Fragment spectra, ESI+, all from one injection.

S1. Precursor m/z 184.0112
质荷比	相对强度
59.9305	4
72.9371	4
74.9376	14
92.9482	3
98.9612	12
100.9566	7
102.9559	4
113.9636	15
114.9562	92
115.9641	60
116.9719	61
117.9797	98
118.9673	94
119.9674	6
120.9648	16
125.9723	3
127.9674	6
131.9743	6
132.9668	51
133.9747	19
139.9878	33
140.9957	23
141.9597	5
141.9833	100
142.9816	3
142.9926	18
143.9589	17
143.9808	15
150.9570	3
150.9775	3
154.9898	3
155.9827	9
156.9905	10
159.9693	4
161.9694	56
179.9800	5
Reads as inorganic or metal-containing ion. Retention time: 12.1 min.

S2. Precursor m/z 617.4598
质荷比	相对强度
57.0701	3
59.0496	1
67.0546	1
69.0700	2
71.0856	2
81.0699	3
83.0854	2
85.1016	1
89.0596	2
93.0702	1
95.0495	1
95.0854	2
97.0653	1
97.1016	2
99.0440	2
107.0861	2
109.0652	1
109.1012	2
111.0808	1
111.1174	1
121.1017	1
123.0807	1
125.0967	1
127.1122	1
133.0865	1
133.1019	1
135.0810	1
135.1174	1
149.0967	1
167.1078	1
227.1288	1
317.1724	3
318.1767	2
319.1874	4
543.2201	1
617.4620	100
Small ions: 89.0596 C4H9O2+, 81.0699 C6H9+, 57.0701 C4H9+. Commonly read as 89.0596 (polyethylene glycol unit), though other structures fit. Formula: undetermined. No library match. Retention time: 8.2 min.

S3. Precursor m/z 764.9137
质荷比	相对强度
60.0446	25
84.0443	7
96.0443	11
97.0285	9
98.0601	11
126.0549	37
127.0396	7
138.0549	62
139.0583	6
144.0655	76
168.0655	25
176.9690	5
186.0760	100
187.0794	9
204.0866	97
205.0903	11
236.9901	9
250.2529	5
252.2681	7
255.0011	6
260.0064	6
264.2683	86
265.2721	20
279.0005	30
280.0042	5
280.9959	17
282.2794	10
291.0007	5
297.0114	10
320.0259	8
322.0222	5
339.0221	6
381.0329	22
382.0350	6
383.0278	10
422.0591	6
Small ions: 144.0655 C6H10NO3+, 138.0549 C7H8NO2+, 126.0549 C6H8NO2+. Formula: undetermined. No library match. Retention time: 12.1 min.

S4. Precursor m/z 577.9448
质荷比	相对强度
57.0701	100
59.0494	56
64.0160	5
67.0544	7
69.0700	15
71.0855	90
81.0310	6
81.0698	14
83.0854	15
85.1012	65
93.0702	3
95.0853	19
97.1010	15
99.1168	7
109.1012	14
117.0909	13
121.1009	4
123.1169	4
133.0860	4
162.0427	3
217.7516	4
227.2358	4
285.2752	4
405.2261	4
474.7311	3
Small ions: 85.1012 C6H13+, 71.0855 C5H11+, 57.0701 C4H9+. Formula: undetermined. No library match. Retention time: 11.7 min.

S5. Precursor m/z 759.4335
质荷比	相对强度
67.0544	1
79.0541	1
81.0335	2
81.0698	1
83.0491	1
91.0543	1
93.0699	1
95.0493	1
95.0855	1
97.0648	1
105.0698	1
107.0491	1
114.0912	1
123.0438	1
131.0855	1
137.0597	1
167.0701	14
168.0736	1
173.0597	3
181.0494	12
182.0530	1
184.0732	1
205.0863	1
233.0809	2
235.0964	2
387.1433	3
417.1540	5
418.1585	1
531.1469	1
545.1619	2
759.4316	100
Likely formula C33H68O17 ([M+Na]+, ion C33H68NaO17+). Another ion of the same compound would help confirm this. Retention time: 3.8 min.

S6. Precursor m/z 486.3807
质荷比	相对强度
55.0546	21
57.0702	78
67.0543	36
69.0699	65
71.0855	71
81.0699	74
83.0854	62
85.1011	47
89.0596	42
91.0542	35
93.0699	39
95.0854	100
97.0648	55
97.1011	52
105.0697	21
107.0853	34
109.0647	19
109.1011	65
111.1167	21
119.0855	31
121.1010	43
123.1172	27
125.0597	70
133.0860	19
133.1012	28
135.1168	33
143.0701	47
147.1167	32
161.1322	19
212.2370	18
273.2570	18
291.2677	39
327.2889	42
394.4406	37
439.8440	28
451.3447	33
Mass differences fit H2O + NH3 to 451.3447. Likely formula C27H48O6 ([M+NH4]+, ion C27H52NO6+). A better scan would help confirm this. Retention time: 8.2 min.

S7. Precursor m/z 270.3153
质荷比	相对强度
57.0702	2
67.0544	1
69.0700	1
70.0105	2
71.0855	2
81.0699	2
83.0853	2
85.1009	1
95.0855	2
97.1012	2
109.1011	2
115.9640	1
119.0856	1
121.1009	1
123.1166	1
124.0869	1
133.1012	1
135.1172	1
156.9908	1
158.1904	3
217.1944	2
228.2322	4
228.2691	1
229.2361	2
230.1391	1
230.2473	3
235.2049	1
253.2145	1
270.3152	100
Mass differences fit C3H6 to 228.2691. Assigned ions: 158.1904 C10H24N+, 97.1012 C7H13+, 83.0853 C6H11+, 71.0855 C5H11+, 69.0700 C5H9+, 57.0702 C4H9+. Ion formula probably C18H40N+. Retention time: 9.0 min.

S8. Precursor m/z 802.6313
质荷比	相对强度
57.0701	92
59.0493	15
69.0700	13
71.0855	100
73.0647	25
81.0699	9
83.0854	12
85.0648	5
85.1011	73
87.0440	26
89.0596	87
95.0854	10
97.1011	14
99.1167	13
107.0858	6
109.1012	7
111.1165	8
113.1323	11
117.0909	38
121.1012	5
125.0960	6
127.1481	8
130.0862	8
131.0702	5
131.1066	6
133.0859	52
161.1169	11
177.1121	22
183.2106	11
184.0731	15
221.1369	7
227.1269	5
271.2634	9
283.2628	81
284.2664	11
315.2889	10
Small ions: 89.0596 C4H9O2+, 71.0855 C5H11+, 57.0701 C4H9+. Commonly read as 89.0596 (polyethylene glycol unit), though other structures fit. Formula: undetermined. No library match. Retention time: 8.3 min.

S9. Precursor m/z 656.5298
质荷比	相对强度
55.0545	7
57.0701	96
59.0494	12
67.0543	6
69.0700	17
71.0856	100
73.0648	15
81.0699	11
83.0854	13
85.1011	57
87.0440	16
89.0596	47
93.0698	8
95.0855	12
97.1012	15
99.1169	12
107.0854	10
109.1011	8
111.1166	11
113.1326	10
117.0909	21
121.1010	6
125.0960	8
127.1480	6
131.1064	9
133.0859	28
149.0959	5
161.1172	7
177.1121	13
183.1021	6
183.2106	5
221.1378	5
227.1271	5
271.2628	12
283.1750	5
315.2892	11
Fragment formulas: 85.1011 C6H13+, 71.0856 C5H11+, 57.0701 C4H9+. Tentatively CCCCCCCCCCCCCCCCOCCOCCOCCOCCOCCOCCOCCOCCOCCO or a related isomer (C34H70O10, [M+NH4]+). Likely class: Organooxygen compounds. Retention time: 8.1 min.
Ranked candidates for C34H70O10 [M+NH4]+: CCCCCCCCCCCCCCCCOCCOCCOCCOCCOCCOCCOCCOCCOCCO 67%; something else 33%

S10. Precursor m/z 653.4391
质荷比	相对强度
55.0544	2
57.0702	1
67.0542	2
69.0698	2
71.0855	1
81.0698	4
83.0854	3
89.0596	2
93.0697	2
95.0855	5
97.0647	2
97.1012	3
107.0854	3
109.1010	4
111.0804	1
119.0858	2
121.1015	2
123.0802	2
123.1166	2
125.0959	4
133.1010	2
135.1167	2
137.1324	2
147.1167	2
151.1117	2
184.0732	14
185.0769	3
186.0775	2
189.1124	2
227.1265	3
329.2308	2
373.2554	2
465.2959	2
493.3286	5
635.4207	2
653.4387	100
Small ions: 109.1010 C8H13+, 95.0855 C7H11+, 81.0698 C6H9+. Formula: undetermined. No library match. Retention time: 7.4 min.

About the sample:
Source given for the study: built environment
MS platform: Q Exactive
Preparation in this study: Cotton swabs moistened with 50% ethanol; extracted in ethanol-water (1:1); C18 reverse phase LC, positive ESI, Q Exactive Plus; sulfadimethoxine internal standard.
Material: linoleum surface swab
Surface location: floor_addIfOfficeOrLab
Method: C18 positive ESI Q Exactive Plus
Extract: 50% ethanol
Setting: office building
Study: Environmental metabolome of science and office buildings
Tags: built environment
MassIVE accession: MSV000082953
